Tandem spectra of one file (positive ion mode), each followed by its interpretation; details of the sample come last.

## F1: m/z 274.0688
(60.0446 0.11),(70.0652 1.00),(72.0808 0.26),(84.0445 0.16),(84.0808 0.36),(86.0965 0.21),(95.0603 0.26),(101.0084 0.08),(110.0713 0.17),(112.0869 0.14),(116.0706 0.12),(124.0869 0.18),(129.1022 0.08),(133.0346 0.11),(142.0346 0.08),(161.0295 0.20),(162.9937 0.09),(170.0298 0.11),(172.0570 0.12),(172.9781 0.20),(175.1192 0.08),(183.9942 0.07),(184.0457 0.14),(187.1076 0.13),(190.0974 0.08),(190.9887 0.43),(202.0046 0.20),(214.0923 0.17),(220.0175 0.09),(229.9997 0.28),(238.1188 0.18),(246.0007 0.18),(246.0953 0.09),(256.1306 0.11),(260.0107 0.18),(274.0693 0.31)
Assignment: Ion formula probably C9H17KNO6+. Another ion of the same compound would help confirm this. Elutes at 0.4 min.

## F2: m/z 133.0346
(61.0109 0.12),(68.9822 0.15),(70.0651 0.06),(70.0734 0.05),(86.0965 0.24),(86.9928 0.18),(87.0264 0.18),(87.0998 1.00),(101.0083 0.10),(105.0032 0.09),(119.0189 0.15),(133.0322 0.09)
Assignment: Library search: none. No formula scored well. Neutral losses: CH4O to 101.0083, C2H6O to 86.9928. Elutes at 0.4 min.

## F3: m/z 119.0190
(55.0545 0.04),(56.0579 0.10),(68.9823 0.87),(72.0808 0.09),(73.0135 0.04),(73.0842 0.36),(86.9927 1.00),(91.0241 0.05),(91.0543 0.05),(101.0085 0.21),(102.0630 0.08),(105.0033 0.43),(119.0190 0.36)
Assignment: Probably not a sample metabolite as such: magnesium adduct ion, MgC2H7O4+. Elutes at 0.4 min.

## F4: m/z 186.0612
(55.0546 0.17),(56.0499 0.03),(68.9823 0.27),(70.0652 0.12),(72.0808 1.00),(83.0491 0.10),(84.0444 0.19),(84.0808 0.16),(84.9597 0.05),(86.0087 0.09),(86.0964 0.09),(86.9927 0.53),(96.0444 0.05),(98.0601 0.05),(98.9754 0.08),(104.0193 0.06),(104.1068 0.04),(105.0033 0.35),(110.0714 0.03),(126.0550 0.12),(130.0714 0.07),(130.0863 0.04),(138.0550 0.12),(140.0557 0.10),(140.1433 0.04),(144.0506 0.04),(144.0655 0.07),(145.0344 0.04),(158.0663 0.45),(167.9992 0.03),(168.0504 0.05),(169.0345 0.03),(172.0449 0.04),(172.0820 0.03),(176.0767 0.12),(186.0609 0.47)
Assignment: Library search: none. No formula scored well. Neutral losses: CO to 158.0663, CH2O2 to 140.0557. Elutes at 0.4 min.

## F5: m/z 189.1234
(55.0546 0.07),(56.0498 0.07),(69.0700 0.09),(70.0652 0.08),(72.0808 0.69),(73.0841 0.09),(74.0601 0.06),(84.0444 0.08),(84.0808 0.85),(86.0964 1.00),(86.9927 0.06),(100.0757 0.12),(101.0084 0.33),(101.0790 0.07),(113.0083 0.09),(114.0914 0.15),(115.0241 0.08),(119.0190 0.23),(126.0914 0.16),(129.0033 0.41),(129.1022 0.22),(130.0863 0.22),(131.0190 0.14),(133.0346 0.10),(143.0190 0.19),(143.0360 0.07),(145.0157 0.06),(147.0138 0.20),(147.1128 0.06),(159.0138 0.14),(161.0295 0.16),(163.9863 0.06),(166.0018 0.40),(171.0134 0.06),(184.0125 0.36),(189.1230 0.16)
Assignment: C8H17N2O3+; most likely C8H16N2O3 as [M+H]+. No structure assigned. Class: Carboxylic acids and derivatives. Elutes at 0.4 min.
Chance of each structure for C8H16N2O3 [M+H]+: N-alpha-acetyllysine, CC(=O)NC(CCCCN)C(=O)O, p=11% | Ala-Val, CC(N)C(=O)NC(C(=O)O)C(C)C, p=7% | not listed, p=82%
Annotated peaks: 55.0546 = C4H7+ | 56.0498 = C3H6N+ | 69.0700 = C5H9+ | 70.0652 = C4H8N+ | 72.0808 = C4H10N+ | 74.0601 = C3H8NO+ | 84.0444 = C4H6NO+ | 84.0808 = C5H10N+ | 86.0964 = C5H12N+ | 100.0757 = C5H10NO+ (loss of C3H7NO2) | 114.0914 = C6H12NO+ (loss of C2H5NO2) | 126.0914 = C7H12NO+ (loss of CH5NO2) | 129.1022 = C6H13N2O+ (loss of C2H4O2) | 130.0863 = C6H12NO2+ (loss of C2H5NO) | 147.1128 = C6H15N2O2+ (loss of C2H2O) | 189.1230 = precursor

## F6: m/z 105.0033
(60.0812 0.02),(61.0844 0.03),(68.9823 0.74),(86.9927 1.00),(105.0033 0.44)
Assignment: Probably not a sample metabolite as such: magnesium adduct ion, MgCH5O4+. A better scan would help confirm this. Elutes at 0.4 min.

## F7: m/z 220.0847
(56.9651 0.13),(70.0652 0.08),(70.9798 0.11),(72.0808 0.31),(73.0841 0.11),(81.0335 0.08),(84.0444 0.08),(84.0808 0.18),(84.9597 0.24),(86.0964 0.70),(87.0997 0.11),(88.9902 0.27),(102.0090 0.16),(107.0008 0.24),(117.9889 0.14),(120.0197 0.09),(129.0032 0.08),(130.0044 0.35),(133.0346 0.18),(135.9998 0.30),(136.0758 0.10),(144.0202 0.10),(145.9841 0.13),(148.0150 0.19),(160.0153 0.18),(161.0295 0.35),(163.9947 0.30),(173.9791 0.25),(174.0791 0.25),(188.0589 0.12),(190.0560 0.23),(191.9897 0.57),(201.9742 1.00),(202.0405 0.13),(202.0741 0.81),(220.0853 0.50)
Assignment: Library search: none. No formula scored well. Neutral losses: H2O to 202.0741, CH4O to 188.0589, CH2O2 to 174.0791. By mass alone: 86.0964 C5H12N+, 84.0808 C5H10N+, 84.0444 C4H6NO+, 81.0335 C5H5O+, 72.0808 C4H10N+, 70.0652 C4H8N+. Elutes at 0.4 min.

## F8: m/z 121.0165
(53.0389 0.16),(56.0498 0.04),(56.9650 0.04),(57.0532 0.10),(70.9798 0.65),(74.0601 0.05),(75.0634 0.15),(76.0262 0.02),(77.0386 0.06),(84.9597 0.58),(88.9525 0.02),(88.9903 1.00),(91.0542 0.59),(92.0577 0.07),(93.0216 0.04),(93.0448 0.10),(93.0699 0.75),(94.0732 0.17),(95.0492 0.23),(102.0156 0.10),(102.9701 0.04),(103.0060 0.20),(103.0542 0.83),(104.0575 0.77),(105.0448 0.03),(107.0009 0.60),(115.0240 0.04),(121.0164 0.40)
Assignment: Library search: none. No formula scored well. Neutral losses: H2O to 103.0060, CH4O to 88.9903. Elutes at 0.4 min.

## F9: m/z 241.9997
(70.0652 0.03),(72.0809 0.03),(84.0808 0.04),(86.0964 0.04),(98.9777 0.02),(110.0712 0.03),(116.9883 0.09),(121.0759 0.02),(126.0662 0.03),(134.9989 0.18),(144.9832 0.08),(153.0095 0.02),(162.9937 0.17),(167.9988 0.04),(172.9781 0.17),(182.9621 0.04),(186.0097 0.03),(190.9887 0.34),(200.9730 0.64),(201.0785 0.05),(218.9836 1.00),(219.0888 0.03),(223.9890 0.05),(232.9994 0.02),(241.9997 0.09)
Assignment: Probably not a sample metabolite as such: calcium adduct ion, CaC10H6N2O3+. Elutes at 0.4 min.

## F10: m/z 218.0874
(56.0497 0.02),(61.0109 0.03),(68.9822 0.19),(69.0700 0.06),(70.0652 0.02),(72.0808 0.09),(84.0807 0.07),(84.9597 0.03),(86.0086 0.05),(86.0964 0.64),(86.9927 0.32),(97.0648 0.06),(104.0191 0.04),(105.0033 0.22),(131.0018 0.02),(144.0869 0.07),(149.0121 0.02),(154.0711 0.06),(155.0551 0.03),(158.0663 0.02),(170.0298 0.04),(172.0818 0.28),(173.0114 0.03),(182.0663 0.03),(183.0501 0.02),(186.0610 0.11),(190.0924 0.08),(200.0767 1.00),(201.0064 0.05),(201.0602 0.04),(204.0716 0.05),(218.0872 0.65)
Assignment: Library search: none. No formula scored well. Neutral losses: H2O to 200.0767, CH4O to 186.0610, CH2O2 to 172.0818. Elutes at 0.4 min.

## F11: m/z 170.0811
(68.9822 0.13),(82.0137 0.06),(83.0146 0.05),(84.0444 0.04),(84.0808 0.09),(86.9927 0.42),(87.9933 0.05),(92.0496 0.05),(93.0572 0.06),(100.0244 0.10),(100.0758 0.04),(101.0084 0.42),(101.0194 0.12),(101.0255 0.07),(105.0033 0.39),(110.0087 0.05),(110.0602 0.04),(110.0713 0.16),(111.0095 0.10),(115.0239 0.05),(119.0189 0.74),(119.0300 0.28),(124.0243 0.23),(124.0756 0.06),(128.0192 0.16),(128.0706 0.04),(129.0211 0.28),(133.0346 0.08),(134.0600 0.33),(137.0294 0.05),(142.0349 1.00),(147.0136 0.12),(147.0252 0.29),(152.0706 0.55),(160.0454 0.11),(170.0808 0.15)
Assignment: C8H12NO3+; most likely C8H11NO3 as [M+H]+. No structure assigned. Much of the strong signal is not assigned to this ion. Elutes at 0.4 min.

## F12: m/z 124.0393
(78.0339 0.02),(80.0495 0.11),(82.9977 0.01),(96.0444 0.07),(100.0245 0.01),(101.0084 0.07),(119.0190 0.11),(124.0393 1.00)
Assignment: [M+H]+ of C6H5NO2; best candidate, uncertain: nicotinic acid, O=C(O)c1cccnc1. Elutes at 0.4 min.
Chance of each structure for C6H5NO2 [M+H]+: nicotinic acid, O=C(O)c1cccnc1, p=64% | 1,4-dihydrofuro[3,4-b]pyrrol-6-one, O=C1OCc2cc[nH]c21, p=4% | not listed, p=32%
Annotated peaks: 78.0339 = C5H4N+ (loss of CH2O2) | 80.0495 = C5H6N+ (loss of CO2) | 96.0444 = C5H6NO+ (loss of CO) | 124.0393 = precursor

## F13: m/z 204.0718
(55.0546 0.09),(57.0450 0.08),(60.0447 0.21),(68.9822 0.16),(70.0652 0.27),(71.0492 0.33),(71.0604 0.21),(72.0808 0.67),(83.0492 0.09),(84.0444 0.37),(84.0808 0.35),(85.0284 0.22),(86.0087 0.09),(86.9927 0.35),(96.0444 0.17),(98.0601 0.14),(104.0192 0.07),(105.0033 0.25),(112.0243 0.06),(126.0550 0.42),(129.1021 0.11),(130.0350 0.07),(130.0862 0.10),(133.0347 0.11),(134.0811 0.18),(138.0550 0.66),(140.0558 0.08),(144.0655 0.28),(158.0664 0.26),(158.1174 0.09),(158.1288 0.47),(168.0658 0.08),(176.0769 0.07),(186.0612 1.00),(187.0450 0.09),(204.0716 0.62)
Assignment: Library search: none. No formula scored well. Neutral losses: H2O to 186.0612, CH2O2 to 158.0664. By mass alone: 134.0811 C5H12NO3+. Elutes at 0.4 min.

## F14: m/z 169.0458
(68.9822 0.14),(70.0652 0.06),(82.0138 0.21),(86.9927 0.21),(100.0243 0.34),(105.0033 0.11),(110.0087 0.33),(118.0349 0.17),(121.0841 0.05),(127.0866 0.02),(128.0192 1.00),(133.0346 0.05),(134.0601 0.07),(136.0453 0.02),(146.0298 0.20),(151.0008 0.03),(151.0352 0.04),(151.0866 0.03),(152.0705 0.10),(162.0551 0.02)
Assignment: Probably not a sample metabolite as such: magnesium adduct ion, MgC5H9N2O3+. A better scan would help confirm this. Elutes at 0.4 min.

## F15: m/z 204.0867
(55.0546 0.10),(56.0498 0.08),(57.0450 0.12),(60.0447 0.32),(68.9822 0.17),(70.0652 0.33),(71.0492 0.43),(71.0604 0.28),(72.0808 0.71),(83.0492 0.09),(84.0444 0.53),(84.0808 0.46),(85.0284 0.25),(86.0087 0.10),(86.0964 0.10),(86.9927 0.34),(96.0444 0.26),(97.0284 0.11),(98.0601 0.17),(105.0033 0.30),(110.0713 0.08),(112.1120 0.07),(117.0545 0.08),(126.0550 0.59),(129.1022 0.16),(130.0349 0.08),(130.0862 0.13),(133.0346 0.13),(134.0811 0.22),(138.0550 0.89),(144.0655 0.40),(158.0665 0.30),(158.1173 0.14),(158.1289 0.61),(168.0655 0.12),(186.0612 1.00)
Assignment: Composition C8H14NO5+; not identified further. Elutes at 0.4 min.
Chance of each structure: N-acetylglucosamine, CC(=O)NC1C(O)OC(CO)C(O)C1O as [M+H-H2O]+, p=11% | N-Acetyl-D-Mannosamine, CC(=O)NC(C=O)C(O)C(O)C(O)CO as [M+H-H2O]+, p=9% | CC1=NC2C(O1)OC(CO)C(O)C2O as [M+H]+, p=6% | N-Acetyl-glucopyranosylamine, CC(=O)NC1OC(CO)C(O)C(O)C1O as [M+H-H2O]+, p=3% | not listed, p=71%
Annotated peaks: 55.0546 = C4H7+ | 56.0498 = C3H6N+ | 60.0447 = C2H6NO+ | 70.0652 = C4H8N+ | 71.0492 = C4H7O+ | 72.0808 = C4H10N+ | 83.0492 = C5H7O+ | 84.0444 = C4H6NO+ | 84.0808 = C5H10N+ | 85.0284 = C4H5O2+ | 86.0964 = C5H12N+ | 96.0444 = C5H6NO+ | 97.0284 = C5H5O2+ | 98.0601 = C5H8NO+ | 117.0545 = C5H9O3+ (loss of C3H5NO2) | 126.0550 = C6H8NO2+ (loss of C2H6O3) | 130.0862 = C6H12NO2+ (loss of C2H2O3) | 134.0811 = C5H12NO3+ (loss of C3H2O2) | 138.0550 = C7H8NO2+ (loss of CH6O3) | 144.0655 = C6H10NO3+ (loss of C2H4O2) | 168.0655 = C8H10NO3+ (loss of 2 H2O)

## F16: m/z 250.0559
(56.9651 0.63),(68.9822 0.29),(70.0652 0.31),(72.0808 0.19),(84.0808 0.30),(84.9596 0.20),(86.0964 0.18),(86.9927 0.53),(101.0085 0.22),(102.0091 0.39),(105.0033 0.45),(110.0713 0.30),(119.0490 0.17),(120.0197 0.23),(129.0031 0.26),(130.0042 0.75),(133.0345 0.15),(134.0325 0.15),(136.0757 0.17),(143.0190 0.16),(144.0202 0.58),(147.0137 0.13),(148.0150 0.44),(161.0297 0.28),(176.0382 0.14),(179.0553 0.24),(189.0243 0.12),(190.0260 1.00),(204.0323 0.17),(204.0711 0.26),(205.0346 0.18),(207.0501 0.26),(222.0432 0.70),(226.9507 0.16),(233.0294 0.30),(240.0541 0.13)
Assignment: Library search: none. No formula scored well. Neutral losses: NH3 to 233.0294, HNCO to 207.0501, CH3NO to 205.0346. Elutes at 0.4 min.

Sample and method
Organism or sample type: Mus musculus
Acquired on: Q Exactive
Treatment: Trypanosoma cruzi infection
Time: 89 days post infection
Method: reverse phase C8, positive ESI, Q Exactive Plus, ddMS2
Material: colon contents
Project: Mice GIMap Large-Intestine Positive
